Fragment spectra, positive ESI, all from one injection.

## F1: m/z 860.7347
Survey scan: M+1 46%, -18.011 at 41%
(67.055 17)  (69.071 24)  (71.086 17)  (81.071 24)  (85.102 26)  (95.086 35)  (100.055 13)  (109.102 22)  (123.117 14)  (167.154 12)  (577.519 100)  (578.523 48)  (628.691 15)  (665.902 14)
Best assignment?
Formula: undetermined. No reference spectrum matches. tR 44.8 min. CE 30.

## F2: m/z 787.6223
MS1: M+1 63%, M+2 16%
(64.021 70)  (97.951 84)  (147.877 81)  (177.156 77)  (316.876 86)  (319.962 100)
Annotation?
The ion is C47H88KO6+. Another ion of the same compound would help confirm this. Some main peaks are unassigned, so the spectrum may be mixed. tR 44.9 min. CE 30.

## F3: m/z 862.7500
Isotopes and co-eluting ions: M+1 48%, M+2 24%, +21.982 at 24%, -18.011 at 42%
(67.055 31) [C5H7+]  (69.070 24) [C5H9+]  (73.941 22)  (81.071 47) [C6H9+]  (83.086 29) [C6H11+]  (85.081 27)  (95.086 45) [C7H11+]  (109.102 34) [C8H13+]  (121.102 33) [C9H13+]  (141.013 26)  (197.081 100) [C10H13O4+]  (208.786 24)  (227.770 27)  (413.349 27)  (603.534 40)  (623.137 26)  (772.739 34)
Best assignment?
Ion formula probably C53H100NO7+. This spectrum alone may not be enough to confirm it. (p = 0.75). tR 45.1 min. CE 30.

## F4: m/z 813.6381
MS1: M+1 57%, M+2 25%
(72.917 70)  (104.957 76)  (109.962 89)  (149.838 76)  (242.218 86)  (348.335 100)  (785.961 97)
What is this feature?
The ion is C49H90KO6+. Another ion of the same compound would help confirm this. Some main peaks are unassigned, so the spectrum may be mixed. tR 45.2 min. CE 30.

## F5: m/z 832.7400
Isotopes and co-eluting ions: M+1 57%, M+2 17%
(65.952 37)  (66.919 37)  (67.055 87) [C5H7+]  (69.071 39) [C5H9+]  (81.071 93) [C6H9+]  (83.086 50) [C6H11+]  (95.087 100) [C7H11+]  (97.102 89) [C7H13+]  (109.102 85) [C8H13+]  (121.102 68) [C9H13+]  (123.117 70) [C9H15+]  (135.118 40) [C10H15+]  (198.798 42)  (265.254 46) [C18H33O+]  (448.930 45)  (490.926 52)  (504.979 57)  (533.457 59) [C34H61O4+]  (535.476 58)  (577.520 58) [C37H69O4+]  (686.853 46)  (703.391 50)
What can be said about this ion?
C52H98NO6+; most likely C52H94O6 as [M+NH4]+. No structure assigned. Class: Glycerolipids. (p = 0.77). tR 45.7 min. CE 30.

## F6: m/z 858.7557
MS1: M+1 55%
(67.055 26) [C5H7+]  (69.071 41) [C5H9+]  (81.071 50) [C6H9+]  (83.086 24) [C6H11+]  (89.984 29)  (95.086 58) [C7H11+]  (109.102 100) [C8H13+]  (111.118 27) [C8H15+]  (121.102 36) [C9H13+]  (123.117 28) [C9H15+]  (265.252 26)  (309.260 25)  (314.777 28)  (345.050 28)  (359.253 31)  (561.489 55) [C36H65O4+]  (603.530 47)
What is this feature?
Ion formula probably C54H100NO6+. tR 45.7 min. CE 30.

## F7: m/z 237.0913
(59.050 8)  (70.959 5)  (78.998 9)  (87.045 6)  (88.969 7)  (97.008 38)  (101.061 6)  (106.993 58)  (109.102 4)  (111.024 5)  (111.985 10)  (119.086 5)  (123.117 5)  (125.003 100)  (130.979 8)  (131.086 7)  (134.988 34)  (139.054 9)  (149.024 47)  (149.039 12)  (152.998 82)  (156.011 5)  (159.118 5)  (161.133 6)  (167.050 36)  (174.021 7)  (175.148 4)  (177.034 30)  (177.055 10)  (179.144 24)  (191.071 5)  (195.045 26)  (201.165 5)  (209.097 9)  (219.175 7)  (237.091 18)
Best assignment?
Formula: undetermined. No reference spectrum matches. The spectrum may be mixed. tR 45.9 min. CE 30.

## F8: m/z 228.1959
(55.055 11) [C4H7+]  (67.055 24) [C5H7+]  (69.071 16) [C5H9+]  (81.071 49) [C6H9+]  (83.086 39) [C6H11+]  (84.961 100)  (85.066 11) [C5H9O+]  (95.086 95) [C7H11+]  (97.065 13) [C6H9O+]  (97.102 35) [C7H13+]  (102.971 13)  (107.087 13) [C8H11+]  (109.102 58) [C8H13+]  (111.081 24) [C7H11O+]  (111.117 15) [C8H15+]  (116.952 11)  (119.086 22) [C9H11+]  (119.976 16)  (123.081 13) [C8H11O+]  (123.117 27) [C9H15+]  (125.987 23)  (133.102 12) [C10H13+]  (135.117 13) [C10H15+]  (143.997 21)  (145.018 13)  (149.133 11) [C11H17+]  (151.149 15) [C11H19+]  (160.007 11)  (163.029 28)  (163.966 15)  (169.086 18)  (175.149 65) [C13H19+]  (186.044 22)  (193.159 28) [C13H21O+]  (210.186 12) [C13H24NO+]  (228.197 17) [precursor]
What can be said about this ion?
The ion is C13H26NO2+. (p = 1.00). tR 46.3 min. CE 30.

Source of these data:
Species named by the depositors: Reticulitermes speratus
Acquired on: Q Exactive
This injection: organism: Reticulitermes speratus; isolate: SMC_MT548; tissue: Soldier midgut content
